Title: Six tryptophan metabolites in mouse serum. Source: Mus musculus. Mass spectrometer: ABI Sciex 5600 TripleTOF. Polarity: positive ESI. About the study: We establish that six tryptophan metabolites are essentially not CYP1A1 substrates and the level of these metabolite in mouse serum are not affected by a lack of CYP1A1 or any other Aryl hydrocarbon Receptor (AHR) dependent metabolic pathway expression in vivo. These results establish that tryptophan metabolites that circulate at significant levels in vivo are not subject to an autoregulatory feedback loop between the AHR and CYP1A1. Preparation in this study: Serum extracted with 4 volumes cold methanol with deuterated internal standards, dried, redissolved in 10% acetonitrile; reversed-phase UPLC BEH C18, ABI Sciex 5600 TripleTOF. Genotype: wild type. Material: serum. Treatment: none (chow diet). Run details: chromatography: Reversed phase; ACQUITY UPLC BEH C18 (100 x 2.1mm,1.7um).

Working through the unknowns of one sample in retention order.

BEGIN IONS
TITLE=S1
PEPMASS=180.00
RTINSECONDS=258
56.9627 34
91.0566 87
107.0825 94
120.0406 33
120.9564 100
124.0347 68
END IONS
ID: Reads as inorganic or metal-containing ion. This scan alone may not settle the call. (p = 0.78)

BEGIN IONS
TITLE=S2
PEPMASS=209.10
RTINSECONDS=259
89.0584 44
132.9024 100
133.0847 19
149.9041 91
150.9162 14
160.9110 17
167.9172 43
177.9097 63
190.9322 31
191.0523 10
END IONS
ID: Reads as inorganic or metal-containing ion. (p = 0.80)

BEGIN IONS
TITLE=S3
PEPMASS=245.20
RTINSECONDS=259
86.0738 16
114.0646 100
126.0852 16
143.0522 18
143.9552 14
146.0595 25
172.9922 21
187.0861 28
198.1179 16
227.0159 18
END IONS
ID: Reads as inorganic or metal-containing ion. This scan alone may not settle the call. (p = 0.78)

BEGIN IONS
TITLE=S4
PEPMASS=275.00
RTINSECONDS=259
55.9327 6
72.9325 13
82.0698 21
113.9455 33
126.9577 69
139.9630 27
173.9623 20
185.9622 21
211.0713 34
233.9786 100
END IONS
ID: Reads as inorganic or metal-containing ion. This scan alone may not settle the call. (p = 0.78)

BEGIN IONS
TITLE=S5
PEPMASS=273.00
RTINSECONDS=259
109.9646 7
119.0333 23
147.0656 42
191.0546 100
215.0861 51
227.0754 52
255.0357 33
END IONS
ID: Reads as inorganic or metal-containing ion. This scan alone may not settle the call. (p = 0.78) The spectrum may be mixed.

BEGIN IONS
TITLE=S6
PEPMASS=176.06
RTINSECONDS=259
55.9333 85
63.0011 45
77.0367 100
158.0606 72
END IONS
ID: Reads as inorganic or metal-containing ion. This scan alone may not settle the call. (p = 0.78) The spectrum may be mixed.

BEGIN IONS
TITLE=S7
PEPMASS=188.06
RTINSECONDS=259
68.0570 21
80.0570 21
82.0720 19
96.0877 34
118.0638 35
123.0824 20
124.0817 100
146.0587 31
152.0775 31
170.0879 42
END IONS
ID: Reads as inorganic or metal-containing ion. This scan alone may not settle the call. (p = 0.78)

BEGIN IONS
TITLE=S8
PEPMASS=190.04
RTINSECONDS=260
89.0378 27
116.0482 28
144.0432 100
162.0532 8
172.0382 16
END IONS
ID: Reads as inorganic or metal-containing ion. This scan alone may not settle the call. (p = 0.78)

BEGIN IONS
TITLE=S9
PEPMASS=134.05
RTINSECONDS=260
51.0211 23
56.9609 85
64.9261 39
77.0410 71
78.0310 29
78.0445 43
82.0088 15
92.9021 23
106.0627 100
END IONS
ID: Reads as inorganic or metal-containing ion. This scan alone may not settle the call. (p = 0.78)

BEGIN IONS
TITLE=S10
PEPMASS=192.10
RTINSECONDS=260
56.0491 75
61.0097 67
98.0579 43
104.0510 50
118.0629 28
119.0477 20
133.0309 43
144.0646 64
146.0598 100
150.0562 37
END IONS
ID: Reads as inorganic or metal-containing ion. This scan alone may not settle the call. (p = 0.78)

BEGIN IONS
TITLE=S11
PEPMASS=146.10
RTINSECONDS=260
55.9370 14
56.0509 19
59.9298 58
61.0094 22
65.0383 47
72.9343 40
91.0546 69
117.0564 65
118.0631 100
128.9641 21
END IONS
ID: Reads as inorganic or metal-containing ion. This scan alone may not settle the call. (p = 0.78)

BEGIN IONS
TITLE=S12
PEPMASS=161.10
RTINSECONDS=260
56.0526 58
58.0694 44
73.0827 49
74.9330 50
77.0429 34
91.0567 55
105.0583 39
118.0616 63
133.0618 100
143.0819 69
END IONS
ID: Reads as inorganic or metal-containing ion. This scan alone may not settle the call. (p = 0.78) The spectrum may be mixed.

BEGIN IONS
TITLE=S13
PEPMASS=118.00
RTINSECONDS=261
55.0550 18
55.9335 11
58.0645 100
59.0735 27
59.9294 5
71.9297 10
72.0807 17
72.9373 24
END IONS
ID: Reads as inorganic or metal-containing ion. This scan alone may not settle the call. (p = 0.78)

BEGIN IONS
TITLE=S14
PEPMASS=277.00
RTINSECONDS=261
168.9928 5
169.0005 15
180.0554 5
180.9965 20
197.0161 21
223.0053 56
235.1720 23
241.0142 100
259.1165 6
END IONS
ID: Reads as inorganic or metal-containing ion. This scan alone may not settle the call. (p = 0.78)

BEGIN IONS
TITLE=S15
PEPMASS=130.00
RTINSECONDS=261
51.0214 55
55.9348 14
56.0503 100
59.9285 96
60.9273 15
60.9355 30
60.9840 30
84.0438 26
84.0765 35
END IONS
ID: Reads as inorganic or metal-containing ion. This scan alone may not settle the call. (p = 0.78)

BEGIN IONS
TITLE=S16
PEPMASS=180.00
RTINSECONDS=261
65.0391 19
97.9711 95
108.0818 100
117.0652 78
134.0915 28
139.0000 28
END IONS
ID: Reads as inorganic or metal-containing ion. This scan alone may not settle the call. (p = 0.78)

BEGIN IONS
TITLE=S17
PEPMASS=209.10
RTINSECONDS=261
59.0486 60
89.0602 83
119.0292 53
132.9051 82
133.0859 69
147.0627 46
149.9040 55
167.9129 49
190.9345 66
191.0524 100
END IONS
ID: Reads as inorganic or metal-containing ion. This scan alone may not settle the call. (p = 0.78)

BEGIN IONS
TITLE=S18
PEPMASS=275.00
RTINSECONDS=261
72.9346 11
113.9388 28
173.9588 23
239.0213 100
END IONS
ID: Reads as inorganic or metal-containing ion. This scan alone may not settle the call. (p = 0.78)

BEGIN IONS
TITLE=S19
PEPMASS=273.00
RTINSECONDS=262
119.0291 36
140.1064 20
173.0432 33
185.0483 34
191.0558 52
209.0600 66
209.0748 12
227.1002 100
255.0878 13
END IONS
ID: Reads as inorganic or metal-containing ion. This scan alone may not settle the call. (p = 0.78) The spectrum may be mixed.

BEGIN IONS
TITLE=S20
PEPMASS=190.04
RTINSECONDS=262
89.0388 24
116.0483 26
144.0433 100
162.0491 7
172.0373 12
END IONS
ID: Reads as inorganic or metal-containing ion. This scan alone may not settle the call. (p = 0.78)

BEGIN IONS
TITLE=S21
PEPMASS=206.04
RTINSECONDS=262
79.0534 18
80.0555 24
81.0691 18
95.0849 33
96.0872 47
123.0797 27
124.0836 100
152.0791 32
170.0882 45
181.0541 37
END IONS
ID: Reads as inorganic or metal-containing ion. This scan alone may not settle the call. (p = 0.78)

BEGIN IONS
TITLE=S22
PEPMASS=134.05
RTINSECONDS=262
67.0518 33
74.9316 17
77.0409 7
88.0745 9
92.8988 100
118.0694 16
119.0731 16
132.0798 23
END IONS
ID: Reads as inorganic or metal-containing ion. This scan alone may not settle the call. (p = 0.78)

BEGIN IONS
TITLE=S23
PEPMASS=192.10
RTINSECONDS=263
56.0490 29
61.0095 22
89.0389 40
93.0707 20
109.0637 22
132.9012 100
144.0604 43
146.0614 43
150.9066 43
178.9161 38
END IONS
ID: Reads as inorganic or metal-containing ion. This scan alone may not settle the call. (p = 0.78)

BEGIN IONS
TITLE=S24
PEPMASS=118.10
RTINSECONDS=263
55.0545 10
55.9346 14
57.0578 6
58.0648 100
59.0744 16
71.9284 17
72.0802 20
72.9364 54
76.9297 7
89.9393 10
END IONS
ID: Formula: undetermined. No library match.

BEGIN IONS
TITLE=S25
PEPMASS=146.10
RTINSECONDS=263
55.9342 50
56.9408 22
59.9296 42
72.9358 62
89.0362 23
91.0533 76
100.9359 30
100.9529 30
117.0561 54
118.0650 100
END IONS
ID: Reads as inorganic or metal-containing ion. This scan alone may not settle the call. (p = 0.78)

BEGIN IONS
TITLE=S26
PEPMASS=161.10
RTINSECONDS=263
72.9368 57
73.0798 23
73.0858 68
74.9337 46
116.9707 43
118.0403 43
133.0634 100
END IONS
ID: Reads as inorganic or metal-containing ion. This scan alone may not settle the call. (p = 0.78)

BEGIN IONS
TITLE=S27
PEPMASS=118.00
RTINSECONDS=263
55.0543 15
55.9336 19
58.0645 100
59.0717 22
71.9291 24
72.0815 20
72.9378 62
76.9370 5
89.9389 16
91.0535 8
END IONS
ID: Reads as inorganic or metal-containing ion. (p = 0.80)

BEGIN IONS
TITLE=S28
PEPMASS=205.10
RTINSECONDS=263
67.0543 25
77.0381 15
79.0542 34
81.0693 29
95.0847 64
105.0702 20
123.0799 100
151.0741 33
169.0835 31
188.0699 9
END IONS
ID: Reads as inorganic or metal-containing ion. This scan alone may not settle the call. (p = 0.78)

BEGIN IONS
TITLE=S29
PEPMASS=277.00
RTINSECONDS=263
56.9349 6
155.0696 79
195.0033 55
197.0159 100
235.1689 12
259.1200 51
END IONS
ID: Reads as inorganic or metal-containing ion. This scan alone may not settle the call. (p = 0.78)

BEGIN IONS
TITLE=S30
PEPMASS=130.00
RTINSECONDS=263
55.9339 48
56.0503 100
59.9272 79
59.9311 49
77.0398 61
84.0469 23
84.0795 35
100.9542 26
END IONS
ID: Reads as inorganic or metal-containing ion. This scan alone may not settle the call. (p = 0.78)
